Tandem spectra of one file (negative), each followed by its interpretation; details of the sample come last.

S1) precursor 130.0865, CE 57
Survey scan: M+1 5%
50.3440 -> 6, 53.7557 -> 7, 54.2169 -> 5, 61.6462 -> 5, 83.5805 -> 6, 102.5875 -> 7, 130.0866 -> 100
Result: Ion formula probably C6H12NO2-. A better scan would help confirm this. Eluted at 127 s.

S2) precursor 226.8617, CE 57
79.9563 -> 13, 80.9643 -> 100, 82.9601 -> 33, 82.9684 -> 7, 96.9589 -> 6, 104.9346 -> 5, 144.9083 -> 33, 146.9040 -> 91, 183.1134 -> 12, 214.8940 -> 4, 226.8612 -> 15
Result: Reads as inorganic or metal-containing ion. The spectrum may be mixed. Eluted at 124 s.

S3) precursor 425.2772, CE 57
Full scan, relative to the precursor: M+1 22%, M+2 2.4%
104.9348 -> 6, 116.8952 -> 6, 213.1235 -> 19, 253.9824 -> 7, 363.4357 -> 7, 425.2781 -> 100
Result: Ion formula C21H37N4O5-; adduct and structure open. A better scan would help confirm this. Eluted at 126 s.

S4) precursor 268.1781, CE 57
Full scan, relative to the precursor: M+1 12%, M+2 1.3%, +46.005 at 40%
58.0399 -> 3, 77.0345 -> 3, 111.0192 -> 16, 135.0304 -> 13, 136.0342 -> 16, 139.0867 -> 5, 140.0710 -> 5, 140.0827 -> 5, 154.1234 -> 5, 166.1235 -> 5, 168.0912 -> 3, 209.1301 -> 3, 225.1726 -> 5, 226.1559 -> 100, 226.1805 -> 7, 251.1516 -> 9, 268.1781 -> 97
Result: C12H22N5O2-; most likely C12H23N5O2 as [M-H]-. No structure assigned. Likely class: Carboxylic acids and derivatives. Eluted at 128 s.
Peak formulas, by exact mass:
268.1781 = C12H22N5O2- precursor
251.1516 = C12H19N4O2- (loss of NH3)
226.1559 = C11H20N3O2- (loss of CH2N2)
225.1726 = C11H21N4O- (loss of HNCO)
166.1235 = C10H16NO- (loss of C2H6N4O)
154.1234 = C9H16NO- (loss of C3H6N4O)
140.0827 = C6H10N3O- (loss of C6H12N2O)
140.0710 = C7H10NO2- (loss of C5H12N4)
139.0867 = C7H11N2O- (loss of C5H11N3O)
135.0304 = C5H3N4O- (loss of C7H19NO)
111.0192 = C4H3N2O2- (loss of C8H19N3)
Ranked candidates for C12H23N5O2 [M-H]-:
cyclo(L-Leu-Arg), CC(C)CC1NC(=O)C(CCCNC(=N)N)NC1=O (31%)
CCC(C)C1NC(=O)C(CCCNC(=N)N)NC1=O (in silico) (4%)
none of these (65%)

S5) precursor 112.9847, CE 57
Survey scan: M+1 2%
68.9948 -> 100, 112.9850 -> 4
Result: [M-H]- of C2HF3O2, probably Trifluoroacetic acid, O=C(O)C(F)(F)F. Likely class: Carboxylic acids and derivatives. A better scan would help confirm this. Eluted at 126 s.
Peak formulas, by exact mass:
112.9850 = C2F3O2- precursor
68.9948 = CF3- (loss of CO2)
Ranked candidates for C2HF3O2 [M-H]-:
Trifluoroacetic acid, O=C(O)C(F)(F)F (77%)
none of these (23%)

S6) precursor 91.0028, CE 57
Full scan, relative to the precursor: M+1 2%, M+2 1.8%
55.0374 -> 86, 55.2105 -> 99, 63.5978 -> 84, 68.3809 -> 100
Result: Reads as inorganic or metal-containing ion. A better scan would help confirm this. Eluted at 123 s.

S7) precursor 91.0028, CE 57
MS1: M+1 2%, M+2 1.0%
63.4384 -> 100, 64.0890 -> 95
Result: Reads as inorganic or metal-containing ion. A better scan would help confirm this. Eluted at 128 s.

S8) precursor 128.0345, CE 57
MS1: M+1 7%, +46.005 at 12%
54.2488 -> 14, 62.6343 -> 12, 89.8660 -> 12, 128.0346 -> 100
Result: Ion formula C5H6NO3-; adduct and structure open. A better scan would help confirm this. Eluted at 124 s.

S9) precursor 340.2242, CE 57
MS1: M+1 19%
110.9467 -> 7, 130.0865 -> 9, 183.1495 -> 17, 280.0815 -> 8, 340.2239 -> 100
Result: [M-H]- of C17H31N3O4; a weak lead is diprotin A, CCC(C)C(N)C(=O)N1CCCC1C(=O)NC(C(=O)O)C(C)CC or something close to it. Eluted at 125 s.
Peak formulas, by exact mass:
340.2239 = C17H30N3O4- precursor
183.1495 = C10H19N2O- (loss of C7H11NO3)
130.0865 = C6H12NO2-
Ranked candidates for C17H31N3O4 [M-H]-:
diprotin A, CCC(C)C(N)C(=O)N1CCCC1C(=O)NC(C(=O)O)C(C)CC (51%)
Ile-Pro-Leu, CCC(C)C(N)C(=O)N1CCCC1C(=O)NC(CC(C)C)C(=O)O (4%)
Leu-Pro-Ile, CCC(C)C(NC(=O)C1CCCN1C(=O)C(N)CC(C)C)C(=O)O (4%)
none of these (41%)

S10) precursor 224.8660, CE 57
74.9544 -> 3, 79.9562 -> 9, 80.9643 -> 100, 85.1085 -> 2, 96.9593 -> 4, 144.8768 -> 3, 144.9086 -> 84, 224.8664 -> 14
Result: Reads as inorganic or metal-containing ion. Eluted at 123 s.

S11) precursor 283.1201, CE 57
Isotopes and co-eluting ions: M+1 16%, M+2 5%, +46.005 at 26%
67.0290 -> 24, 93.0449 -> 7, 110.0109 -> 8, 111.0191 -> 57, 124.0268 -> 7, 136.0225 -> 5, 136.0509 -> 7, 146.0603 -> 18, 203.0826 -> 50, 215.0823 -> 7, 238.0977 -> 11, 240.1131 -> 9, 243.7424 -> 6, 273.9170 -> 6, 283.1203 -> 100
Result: [M-H]- of C15H16N4O2; probably CYCLO(-HIS-PHE), O=C1NC(Cc2cnc[nH]2)C(=O)NC1Cc1ccccc1 or a near isomer. Likely class: Carboxylic acids and derivatives. Eluted at 123 s.
Peak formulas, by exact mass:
283.1203 = C15H15N4O2- precursor
240.1131 = C14H14N3O- (loss of HNCO)
238.0977 = C14H12N3O- (loss of CH3NO)
215.0823 = C12H11N2O2- (loss of C3H4N2)
203.0826 = C11H11N2O2- (loss of C4H4N2)
146.0603 = C9H8NO- (loss of C6H7N3O)
136.0509 = C6H6N3O- (loss of C9H9NO)
111.0191 = C4H3N2O2- (loss of C11H12N2)
93.0449 = C5H5N2- (loss of C10H10N2O2)
67.0290 = C3H3N2-
Ranked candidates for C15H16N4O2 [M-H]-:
CYCLO(-HIS-PHE), O=C1NC(Cc2cnc[nH]2)C(=O)NC1Cc1ccccc1 (73%)
none of these (27%)

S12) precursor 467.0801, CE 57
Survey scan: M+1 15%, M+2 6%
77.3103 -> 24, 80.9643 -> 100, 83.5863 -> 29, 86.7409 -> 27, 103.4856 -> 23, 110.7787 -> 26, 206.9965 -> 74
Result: Reads as inorganic or metal-containing ion. A better scan would help confirm this. Eluted at 125 s.

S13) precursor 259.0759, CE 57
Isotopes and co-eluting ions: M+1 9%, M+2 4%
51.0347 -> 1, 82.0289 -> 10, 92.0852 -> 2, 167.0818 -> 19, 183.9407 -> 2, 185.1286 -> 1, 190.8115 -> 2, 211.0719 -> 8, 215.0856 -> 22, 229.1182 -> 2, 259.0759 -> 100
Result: [M-H]- of C10H16N2O4S; probably PyroGlu-Met, CSCCC(NC(=O)C1CCC(=O)N1)C(=O)O or a near isomer. Likely class: Carboxylic acids and derivatives. Eluted at 127 s.
Peak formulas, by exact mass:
259.0759 = C10H15N2O4S- precursor
215.0856 = C9H15N2O2S- (loss of CO2)
211.0719 = C9H11N2O4- (loss of CH4S)
167.0818 = C8H11N2O2- (loss of C2H4O2S)
82.0289 = C4H4NO- (loss of C6H11NO3S)
Ranked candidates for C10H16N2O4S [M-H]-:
PyroGlu-Met, CSCCC(NC(=O)C1CCC(=O)N1)C(=O)O (71%)
none of these (29%)

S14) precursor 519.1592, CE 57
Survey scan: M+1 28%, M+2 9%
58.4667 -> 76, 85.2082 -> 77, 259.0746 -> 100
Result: Ion formula C20H31N4O8S2-; adduct and structure open. Another ion of the same compound would help confirm this. Some main peaks are unassigned, so the spectrum may be mixed. Eluted at 125 s.

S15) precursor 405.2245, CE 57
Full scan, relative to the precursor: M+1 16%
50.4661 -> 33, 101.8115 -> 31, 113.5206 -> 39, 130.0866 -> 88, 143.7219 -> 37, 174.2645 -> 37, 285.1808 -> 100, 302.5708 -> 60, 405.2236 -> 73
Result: Ion formula probably C18H33N2O8-. A better scan would help confirm this. Eluted at 127 s.

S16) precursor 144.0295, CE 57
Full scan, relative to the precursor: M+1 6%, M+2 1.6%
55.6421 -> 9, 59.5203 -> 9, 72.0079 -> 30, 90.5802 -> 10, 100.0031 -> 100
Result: C5H6NO4-; most likely C5H7NO4 as [M-H]-. No structure assigned. Eluted at 126 s.
Peak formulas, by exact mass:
100.0031 = C3H2NO3- (loss of C2H4O)
72.0079 = C2H2NO2- (loss of C3H4O2)

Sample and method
Acquired on: Thermo Q Exactive HF hybrid Orbitrap
Run details: treatment: Memantinehydrochloride; medium: Brain Heart Infusion; material: bacterial growth medium; dose: 20 µM; run type: medium control; sample source: bacterial growth media
Dataset: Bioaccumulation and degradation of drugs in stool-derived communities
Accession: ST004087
